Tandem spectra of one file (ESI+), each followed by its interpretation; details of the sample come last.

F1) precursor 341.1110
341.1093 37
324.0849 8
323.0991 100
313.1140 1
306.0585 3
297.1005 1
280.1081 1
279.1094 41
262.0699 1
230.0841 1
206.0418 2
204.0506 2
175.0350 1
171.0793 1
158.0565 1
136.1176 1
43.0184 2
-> Losses from the precursor: H2O to 323.0991. Ranked ion formulas (unconfirmed): C16H18N2NaO5+ (82% of fragment height); C13H22KN2O6+ (82% of fragment height). The first would be C16H18N2O5 as [M+Na]+. Under C16H18N2NaO5+: main product ions: 324.0849 C16H15NNaO5+, 323.0991 C16H16N2NaO4+, 279.1094 C15H16N2NaO2+. Observed at 1120 s.

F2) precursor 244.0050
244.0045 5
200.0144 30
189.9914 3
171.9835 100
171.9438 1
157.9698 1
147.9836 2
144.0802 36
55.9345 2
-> Losses from the precursor: CO2 to 200.0144. Observed at 1022 s.

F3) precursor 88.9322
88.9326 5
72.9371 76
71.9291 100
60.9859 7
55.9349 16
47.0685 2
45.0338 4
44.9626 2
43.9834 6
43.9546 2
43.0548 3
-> Reads as inorganic or metal-containing ion. Estimated probability 0.80. Observed at 1106 s.

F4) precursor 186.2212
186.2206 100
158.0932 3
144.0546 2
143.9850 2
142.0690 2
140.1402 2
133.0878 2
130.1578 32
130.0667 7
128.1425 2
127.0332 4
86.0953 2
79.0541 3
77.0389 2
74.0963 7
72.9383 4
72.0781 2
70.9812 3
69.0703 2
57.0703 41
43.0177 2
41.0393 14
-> Losses from the precursor: C4H8 to 130.1578. Ion formula probably C12H28N+. The call may need more than this one scan. Estimated probability 0.84. Observed at 1010 s.

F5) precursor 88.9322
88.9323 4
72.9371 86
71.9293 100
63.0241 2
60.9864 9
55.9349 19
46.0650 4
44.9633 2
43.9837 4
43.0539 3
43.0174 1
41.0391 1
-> Reads as inorganic or metal-containing ion. Estimated probability 0.80. Observed at 1069 s.

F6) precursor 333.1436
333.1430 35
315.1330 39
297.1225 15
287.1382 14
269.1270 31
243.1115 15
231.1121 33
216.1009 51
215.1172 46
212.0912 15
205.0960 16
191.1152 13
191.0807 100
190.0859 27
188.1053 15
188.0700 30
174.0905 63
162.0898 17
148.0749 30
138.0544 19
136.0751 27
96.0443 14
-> Losses from the precursor: H2O to 315.1330, 2 H2O to 297.1225, CH2O2 to 287.1382, CH2O2 + H2O to 269.1270. Peaks explained: 216.1009 C13H14NO2+, 215.1172 C13H15N2O+, 191.0807 C10H11N2O2+, 174.0905 C11H12NO+. Likely formula C17H20N2O5 ([M+H]+, ion C17H21N2O5+). Estimated probability 0.87. Observed at 1157 s.

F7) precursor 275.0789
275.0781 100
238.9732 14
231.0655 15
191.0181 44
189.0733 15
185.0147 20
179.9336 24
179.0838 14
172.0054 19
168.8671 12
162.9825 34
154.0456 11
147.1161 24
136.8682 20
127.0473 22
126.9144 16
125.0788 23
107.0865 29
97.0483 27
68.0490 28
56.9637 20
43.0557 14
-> Small ions: 68.0490 C4H6N+. Observed at 1089 s.

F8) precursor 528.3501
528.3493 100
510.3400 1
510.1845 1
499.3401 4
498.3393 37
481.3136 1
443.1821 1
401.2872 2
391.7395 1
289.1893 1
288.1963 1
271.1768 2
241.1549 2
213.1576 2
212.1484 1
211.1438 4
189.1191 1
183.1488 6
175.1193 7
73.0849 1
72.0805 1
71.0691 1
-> Losses from the precursor: CH2O to 498.3393. Observed at 1110 s.

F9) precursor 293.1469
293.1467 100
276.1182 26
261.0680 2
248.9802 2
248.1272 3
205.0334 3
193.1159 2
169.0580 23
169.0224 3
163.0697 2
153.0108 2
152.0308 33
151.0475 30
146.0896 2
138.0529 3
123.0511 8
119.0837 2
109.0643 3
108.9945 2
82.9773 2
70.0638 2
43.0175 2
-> Assigned ions: 169.0580 C5H10N2NaO3+, 152.0308 C5H7NNaO3+, 151.0475 C5H8N2NaO2+, 138.0529 C5H9NNaO2+. A weak lead: FA 8:1 amide of glutamine, C13H22N2O4, [M+Na]+. Estimated probability 0.55. Observed at 1028 s.

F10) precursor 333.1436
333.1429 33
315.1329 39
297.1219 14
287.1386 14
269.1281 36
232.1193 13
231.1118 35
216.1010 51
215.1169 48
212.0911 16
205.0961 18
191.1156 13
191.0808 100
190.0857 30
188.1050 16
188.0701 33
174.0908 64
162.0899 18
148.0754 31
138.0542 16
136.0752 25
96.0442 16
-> Losses from the precursor: H2O to 315.1329, 2 H2O to 297.1219, CH2O2 to 287.1386, CH2O2 + H2O to 269.1281. Main product ions: 191.0808 C10H11N2O2+, 174.0908 C11H12NO+. Likely formula C17H20N2O5 ([M+H]+, ion C17H21N2O5+). Estimated probability 0.87. Observed at 1157 s.

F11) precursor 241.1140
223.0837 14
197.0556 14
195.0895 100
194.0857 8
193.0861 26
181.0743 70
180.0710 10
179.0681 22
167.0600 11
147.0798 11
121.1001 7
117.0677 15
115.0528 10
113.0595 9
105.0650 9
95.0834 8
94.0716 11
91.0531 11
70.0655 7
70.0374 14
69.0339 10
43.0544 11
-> Small ions: 113.0595 C6H9O2+, 105.0650 C3H9N2O2+, 70.0655 C4H8N+. Observed at 998 s.

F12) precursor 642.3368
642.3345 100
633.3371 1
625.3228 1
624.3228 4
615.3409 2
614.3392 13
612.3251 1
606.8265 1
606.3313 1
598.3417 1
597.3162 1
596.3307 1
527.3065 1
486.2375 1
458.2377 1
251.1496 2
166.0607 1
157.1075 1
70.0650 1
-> Losses from the precursor: H2O to 624.3228, CO to 614.3392, CH2O to 612.3251. Small ions: 70.0650 C4H8N+. Observed at 1063 s.

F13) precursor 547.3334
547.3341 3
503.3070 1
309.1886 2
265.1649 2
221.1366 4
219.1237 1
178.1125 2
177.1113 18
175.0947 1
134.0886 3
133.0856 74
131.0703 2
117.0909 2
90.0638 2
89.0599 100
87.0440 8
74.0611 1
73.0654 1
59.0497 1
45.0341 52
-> Main product ions: 177.1113 C8H17O4+, 133.0856 C6H13O3+, 89.0599 C4H9O2+, 45.0341 C2H5O+. Likely dodecaethylene glycol, OCCOCCOCCOCCOCCOCCOCCOCCOCCOCCOCCOCCO (C24H50O13, [M+H]+). Class: Organooxygen compounds. Estimated probability 0.81. Observed at 1103 s.
Possible structures for C24H50O13 [M+H]+ (probability): dodecaethylene glycol, OCCOCCOCCOCCOCCOCCOCCOCCOCCOCCOCCOCCO (81%); none of these (19%)

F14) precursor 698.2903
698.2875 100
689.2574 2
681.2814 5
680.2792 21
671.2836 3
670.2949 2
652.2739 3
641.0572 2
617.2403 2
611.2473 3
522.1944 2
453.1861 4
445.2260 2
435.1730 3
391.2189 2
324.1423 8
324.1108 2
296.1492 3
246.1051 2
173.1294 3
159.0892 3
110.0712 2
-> Losses from the precursor: H2O to 680.2792. Likely formula C31H39N9O10 ([M+H]+, ion C31H40N9O10+). Class: Carboxylic acids and derivatives. A better scan would help confirm this. Estimated probability 0.87. Observed at 1068 s.

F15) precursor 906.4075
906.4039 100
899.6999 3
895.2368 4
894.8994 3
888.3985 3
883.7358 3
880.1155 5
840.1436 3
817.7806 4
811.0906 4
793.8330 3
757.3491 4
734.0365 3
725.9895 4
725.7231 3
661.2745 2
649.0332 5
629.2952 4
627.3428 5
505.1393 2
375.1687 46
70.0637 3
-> [M+H]+ of C37H63N9O13S2; a weak lead is CSCCC(NC(=O)C(CCC(N)=O)NC(=O)C1CCCN1C(=O)C(CCSC)NC(=O)C(CC(=O)O)NC(=O)C(NC(=O)C(CC(C)C)NC(=O)C(C)N)C(C)O)C(=O)O or something close to it. A better scan would help confirm this. Estimated probability 0.50. Observed at 1117 s.
Possible structures for C37H63N9O13S2 [M+H]+ (probability): CSCCC(NC(=O)C(CCC(N)=O)NC(=O)C1CCCN1C(=O)C(CCSC)NC(=O)C(CC(=O)O)NC(=O)C(NC(=O)C(CC(C)C)NC(=O)C(C)N)C(C)O)C(=O)O (27%); none of these (73%)

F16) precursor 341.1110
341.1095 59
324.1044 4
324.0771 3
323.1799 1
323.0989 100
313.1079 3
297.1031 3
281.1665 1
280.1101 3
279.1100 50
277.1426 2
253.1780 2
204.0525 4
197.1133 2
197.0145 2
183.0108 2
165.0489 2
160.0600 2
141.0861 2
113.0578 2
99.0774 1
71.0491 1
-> Losses from the precursor: H2O to 323.0989. Fragment formulas: 323.0989 C16H16N2NaO4+, 279.1100 C15H16N2NaO2+. Ion formula probably C16H18N2NaO5+. Estimated probability 0.66. Observed at 1078 s.

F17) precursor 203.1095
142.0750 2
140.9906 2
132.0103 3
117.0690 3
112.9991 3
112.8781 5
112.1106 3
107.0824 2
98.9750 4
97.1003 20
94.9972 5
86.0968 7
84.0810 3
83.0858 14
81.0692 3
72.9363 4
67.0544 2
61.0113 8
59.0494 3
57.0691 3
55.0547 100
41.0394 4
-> Peaks explained: 97.1003 C7H13+, 83.0858 C6H11+, 55.0547 C4H7+. Ion formula probably C10H19O2S+. Estimated probability 0.54. Observed at 1016 s.

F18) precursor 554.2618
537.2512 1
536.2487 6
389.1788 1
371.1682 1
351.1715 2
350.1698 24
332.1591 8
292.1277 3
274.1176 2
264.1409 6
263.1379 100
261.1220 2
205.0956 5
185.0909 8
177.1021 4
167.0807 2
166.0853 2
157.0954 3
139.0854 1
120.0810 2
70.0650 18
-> Main product ions: 350.1698 C17H24N3O5+, 263.1379 C14H19N2O3+, 70.0650 C4H8N+. Likely NCC(=O)NC(Cc1ccccc1)C(=O)NC(CO)C(=O)N1CCCC1C(=O)NC(Cc1ccccc1)C(=O)O or a close isomer (C28H35N5O7, [M+H]+). Estimated probability 0.77. Observed at 1116 s.
Possible structures for C28H35N5O7 [M+H]+ (probability): NCC(=O)NC(Cc1ccccc1)C(=O)NC(CO)C(=O)N1CCCC1C(=O)NC(Cc1ccccc1)C(=O)O (77%); none of these (23%)

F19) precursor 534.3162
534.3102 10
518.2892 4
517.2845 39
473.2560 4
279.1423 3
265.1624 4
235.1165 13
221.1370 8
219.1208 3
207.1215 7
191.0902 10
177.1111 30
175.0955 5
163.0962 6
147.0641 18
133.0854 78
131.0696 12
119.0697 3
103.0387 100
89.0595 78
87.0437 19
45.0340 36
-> Small ions: 103.0387 C4H7O3+, 89.0595 C4H9O2+, 87.0437 C4H7O2+, 45.0340 C2H5O+. Observed at 1033 s.

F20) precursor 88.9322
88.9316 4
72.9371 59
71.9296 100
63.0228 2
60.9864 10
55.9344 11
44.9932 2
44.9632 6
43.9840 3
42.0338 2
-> Reads as inorganic or metal-containing ion. Estimated probability 0.80. Observed at 1138 s.

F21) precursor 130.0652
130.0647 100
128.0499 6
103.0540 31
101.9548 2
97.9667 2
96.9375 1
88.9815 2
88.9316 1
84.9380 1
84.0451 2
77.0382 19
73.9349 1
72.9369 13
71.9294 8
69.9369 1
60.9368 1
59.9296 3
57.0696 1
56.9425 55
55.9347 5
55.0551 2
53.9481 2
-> Losses from the precursor: HCN to 103.0540. Fragments: 103.0540 C8H7+, 77.0382 C6H5+. Ion formula C9H8N+; adduct and structure open. Observed at 1149 s.

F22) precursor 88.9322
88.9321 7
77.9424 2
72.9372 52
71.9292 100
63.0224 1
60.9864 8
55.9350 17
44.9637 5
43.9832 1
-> Reads as inorganic or metal-containing ion. Estimated probability 0.80. Observed at 1016 s.

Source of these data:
Organism or sample type: Homo sapiens
Instrument: 6545 Q-TOF LC/MS
Project: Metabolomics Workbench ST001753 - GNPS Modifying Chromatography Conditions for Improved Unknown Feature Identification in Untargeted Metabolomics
